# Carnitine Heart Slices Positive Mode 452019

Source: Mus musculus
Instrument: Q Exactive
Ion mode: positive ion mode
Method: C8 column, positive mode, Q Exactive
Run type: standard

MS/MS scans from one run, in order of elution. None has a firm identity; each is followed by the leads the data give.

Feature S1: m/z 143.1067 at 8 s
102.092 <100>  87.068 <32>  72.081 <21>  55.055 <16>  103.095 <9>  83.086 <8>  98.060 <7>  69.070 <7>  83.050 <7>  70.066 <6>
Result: The ion is C8H15O2+. A better scan would help confirm this. Some main peaks are unassigned, so the spectrum may be mixed.

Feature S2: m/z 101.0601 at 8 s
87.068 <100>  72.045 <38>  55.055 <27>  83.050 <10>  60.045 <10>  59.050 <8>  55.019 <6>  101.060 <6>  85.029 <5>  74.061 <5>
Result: Tentative composition C5H9O2+. A better scan would help confirm this. Some main peaks are unassigned, so the spectrum may be mixed.

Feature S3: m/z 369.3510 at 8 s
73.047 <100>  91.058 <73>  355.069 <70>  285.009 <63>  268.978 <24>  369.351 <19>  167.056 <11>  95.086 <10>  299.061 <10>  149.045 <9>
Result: The ion is C27H45+. A better scan would help confirm this. Some main peaks are unassigned, so the spectrum may be mixed.

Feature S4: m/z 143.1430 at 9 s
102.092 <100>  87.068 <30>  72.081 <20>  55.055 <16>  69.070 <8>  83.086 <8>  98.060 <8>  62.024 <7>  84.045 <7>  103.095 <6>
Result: Likely formula C9H18O ([M+H]+, ion C9H19O+). Some main peaks are unassigned, so the spectrum may be mixed.

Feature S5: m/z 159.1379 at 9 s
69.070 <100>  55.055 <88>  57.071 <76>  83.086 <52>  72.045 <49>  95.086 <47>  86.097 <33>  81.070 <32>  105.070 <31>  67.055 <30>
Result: By mass alone: 86.097 C5H12N+, 83.086 C6H11+.

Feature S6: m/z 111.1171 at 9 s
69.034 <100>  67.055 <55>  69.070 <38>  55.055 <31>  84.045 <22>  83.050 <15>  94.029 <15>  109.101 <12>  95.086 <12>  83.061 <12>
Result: The ion is C8H15+.

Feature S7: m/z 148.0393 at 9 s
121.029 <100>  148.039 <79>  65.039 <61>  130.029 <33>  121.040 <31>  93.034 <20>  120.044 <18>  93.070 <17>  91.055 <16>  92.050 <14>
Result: Likely formula C8H5NO2 ([M+H]+, ion C8H6NO2+). (p = 0.70).
Assigned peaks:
65.039 = C5H5+ loss of C3HNO2
92.050 = C6H6N+ loss of C2O2
93.034 = C6H5O+ loss of C2HNO
120.044 = C7H6NO+ loss of CO
121.029 = C7H5O2+ loss of HCN
148.039 = C8H6NO2+ (precursor)
Chance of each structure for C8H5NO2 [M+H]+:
2-hydroxybenzoyl cyanide, N#CC(=O)c1ccccc1O 7%
Phthalimide, O=C1N=C(O)c2ccccc21 6%
other 87%

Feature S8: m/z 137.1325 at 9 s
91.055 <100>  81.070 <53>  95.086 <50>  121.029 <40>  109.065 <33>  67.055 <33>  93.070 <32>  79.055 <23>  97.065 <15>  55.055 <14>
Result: The ion is C10H17+.

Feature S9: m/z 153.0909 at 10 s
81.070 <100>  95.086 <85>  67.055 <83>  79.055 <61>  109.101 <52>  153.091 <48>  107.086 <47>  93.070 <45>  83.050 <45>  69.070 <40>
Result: Neutral losses: CO2 to 109.101, CH2O2 to 107.086, C2H4O2 to 93.070. By mass alone: 109.101 C8H13+, 107.086 C8H11+, 95.086 C7H11+, 93.070 C7H9+, 83.050 C5H7O+, 81.070 C6H9+, 79.055 C6H7+.

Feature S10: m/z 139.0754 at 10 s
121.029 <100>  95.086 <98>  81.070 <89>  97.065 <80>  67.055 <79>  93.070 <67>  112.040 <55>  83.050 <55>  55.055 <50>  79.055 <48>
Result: Neutral losses: C2H2O to 97.065, CO2 to 95.086, CH2O2 to 93.070, C2H4O2 to 79.055. By mass alone: 97.065 C6H9O+, 95.086 C7H11+, 93.070 C7H9+, 83.050 C5H7O+, 81.070 C6H9+, 79.055 C6H7+.

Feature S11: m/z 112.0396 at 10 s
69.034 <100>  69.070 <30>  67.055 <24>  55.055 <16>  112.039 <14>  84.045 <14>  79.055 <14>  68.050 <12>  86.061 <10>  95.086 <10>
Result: Tentative composition C5H6NO2+. (p = 0.77).
Assigned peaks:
68.050 = C4H6N+ loss of CO2
69.034 = C4H5O+ loss of HNCO
84.045 = C4H6NO+ loss of CO
112.039 = C5H6NO2+ (precursor)

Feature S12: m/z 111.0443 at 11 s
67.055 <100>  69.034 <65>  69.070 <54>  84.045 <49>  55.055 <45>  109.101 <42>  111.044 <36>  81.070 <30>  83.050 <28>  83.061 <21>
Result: Neutral losses: CO to 83.050, C2H2O to 69.034, CO2 to 67.055. By mass alone: 83.050 C5H7O+.

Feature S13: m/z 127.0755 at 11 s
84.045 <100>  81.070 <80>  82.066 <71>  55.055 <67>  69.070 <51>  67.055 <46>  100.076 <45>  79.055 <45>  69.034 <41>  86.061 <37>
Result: Neutral losses: CH2O2 to 81.070, C2H4O2 to 67.055. By mass alone: 86.061 C4H8NO+, 84.045 C4H6NO+, 82.066 C5H8N+, 81.070 C6H9+, 79.055 C6H7+, 69.034 C4H5O+, 67.055 C5H7+.

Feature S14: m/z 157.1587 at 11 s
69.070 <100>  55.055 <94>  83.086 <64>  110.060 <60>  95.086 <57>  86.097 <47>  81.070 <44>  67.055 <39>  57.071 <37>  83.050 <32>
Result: By mass alone: 86.097 C5H12N+, 83.086 C6H11+.

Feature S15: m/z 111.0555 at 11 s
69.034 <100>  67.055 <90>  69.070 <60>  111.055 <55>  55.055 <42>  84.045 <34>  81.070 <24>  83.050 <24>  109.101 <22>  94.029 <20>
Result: Likely formula C5H6N2O ([M+H]+, ion C5H7N2O+).

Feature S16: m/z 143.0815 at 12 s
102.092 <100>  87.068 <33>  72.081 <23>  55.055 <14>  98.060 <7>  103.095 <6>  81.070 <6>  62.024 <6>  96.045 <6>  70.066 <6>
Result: The ion is C6H11N2O2+. Some main peaks are unassigned, so the spectrum may be mixed.

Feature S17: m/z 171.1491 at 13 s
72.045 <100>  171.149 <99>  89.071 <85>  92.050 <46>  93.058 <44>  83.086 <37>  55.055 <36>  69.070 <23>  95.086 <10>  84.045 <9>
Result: Likely formula C9H18N2O ([M+H]+, ion C9H19N2O+). (p = 0.81).
Assigned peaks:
55.055 = C4H7+
69.070 = C5H9+
72.045 = C3H6NO+ loss of C6H13N
83.086 = C6H11+ loss of C3H8N2O
84.045 = C4H6NO+ loss of C5H13N
89.071 = C3H9N2O+ loss of C6H10
92.050 = C6H6N+ loss of C3H13NO
93.058 = C6H7N+•
95.086 = C7H11+ loss of C2H8N2O
171.149 = C9H19N2O+ (precursor)
Chance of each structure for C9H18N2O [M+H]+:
3-Cyclohexyl-1,1-dimethylurea, CN(C)C(=O)NC1CCCCC1 16%
other 84%

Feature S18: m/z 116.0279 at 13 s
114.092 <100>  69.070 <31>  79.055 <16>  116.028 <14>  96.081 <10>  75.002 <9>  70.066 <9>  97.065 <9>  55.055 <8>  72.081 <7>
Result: Unassigned.

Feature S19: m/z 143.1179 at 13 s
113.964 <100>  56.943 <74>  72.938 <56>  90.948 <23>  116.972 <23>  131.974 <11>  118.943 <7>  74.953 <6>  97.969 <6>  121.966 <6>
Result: Likely inorganic or metal-containing ion. (p = 0.80)

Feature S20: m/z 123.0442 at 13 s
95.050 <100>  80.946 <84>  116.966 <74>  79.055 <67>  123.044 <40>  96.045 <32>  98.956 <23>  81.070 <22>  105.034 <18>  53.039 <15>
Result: Likely formula C7H6O2 ([M+H]+, ion C7H7O2+).

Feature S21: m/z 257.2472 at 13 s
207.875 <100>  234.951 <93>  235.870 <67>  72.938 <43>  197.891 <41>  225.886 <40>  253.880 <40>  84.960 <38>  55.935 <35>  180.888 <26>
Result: Likely formula C16H32O2 ([M+H]+, ion C16H33O2+). Some main peaks are unassigned, so the spectrum may be mixed.

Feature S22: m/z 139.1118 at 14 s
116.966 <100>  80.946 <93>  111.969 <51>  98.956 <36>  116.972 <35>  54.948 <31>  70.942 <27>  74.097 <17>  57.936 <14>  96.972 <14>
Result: Likely inorganic or metal-containing ion. (p = 0.80)

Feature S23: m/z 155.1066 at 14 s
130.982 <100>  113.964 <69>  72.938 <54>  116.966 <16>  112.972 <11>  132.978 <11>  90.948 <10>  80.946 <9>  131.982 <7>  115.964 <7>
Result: The ion is C9H15O2+. A better scan would help confirm this. Some main peaks are unassigned, so the spectrum may be mixed.

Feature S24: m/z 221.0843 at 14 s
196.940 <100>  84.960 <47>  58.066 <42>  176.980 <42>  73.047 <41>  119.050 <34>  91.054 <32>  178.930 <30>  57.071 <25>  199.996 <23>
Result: By mass alone: 91.054 C7H7+.

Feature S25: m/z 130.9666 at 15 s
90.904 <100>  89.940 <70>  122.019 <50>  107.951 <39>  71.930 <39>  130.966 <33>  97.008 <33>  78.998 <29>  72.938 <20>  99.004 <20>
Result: Likely iron adduct ion: FeC2H5NO2+. (p = 0.97)

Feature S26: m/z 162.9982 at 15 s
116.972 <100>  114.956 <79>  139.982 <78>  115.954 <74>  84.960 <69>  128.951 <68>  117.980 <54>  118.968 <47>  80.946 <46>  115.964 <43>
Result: Likely inorganic or metal-containing ion. (p = 0.80)

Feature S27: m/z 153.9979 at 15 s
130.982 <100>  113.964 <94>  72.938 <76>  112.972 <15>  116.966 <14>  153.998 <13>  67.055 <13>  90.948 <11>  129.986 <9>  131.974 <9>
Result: Likely inorganic or metal-containing ion. A better scan would help confirm this. (p = 0.78)

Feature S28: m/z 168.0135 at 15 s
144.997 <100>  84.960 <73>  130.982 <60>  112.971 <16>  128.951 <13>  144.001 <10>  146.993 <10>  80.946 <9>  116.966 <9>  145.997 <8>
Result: Likely inorganic or metal-containing ion. (p = 0.80)

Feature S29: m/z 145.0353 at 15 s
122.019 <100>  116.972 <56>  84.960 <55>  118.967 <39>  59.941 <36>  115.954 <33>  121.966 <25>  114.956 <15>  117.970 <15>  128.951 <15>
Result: No confident match or formula.

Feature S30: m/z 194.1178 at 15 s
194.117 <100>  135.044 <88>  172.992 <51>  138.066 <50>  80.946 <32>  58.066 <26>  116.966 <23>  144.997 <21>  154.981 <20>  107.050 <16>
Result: Tentative composition C11H16NO2+.

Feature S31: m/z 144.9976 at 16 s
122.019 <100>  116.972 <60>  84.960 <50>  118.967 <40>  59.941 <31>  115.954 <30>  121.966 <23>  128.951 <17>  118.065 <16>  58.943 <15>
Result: Likely inorganic or metal-containing ion. (p = 0.80)

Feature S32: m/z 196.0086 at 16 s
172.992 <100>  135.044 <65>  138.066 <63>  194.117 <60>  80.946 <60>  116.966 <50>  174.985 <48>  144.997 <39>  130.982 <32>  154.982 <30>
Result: No annotation.

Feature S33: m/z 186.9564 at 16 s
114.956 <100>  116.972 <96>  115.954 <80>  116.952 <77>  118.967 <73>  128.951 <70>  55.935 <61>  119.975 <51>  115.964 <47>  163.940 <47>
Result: Likely inorganic or metal-containing ion. (p = 0.80)

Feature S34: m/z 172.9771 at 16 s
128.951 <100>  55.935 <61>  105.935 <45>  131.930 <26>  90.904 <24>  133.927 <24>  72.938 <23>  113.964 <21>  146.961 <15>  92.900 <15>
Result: Likely inorganic or metal-containing ion. (p = 0.80)
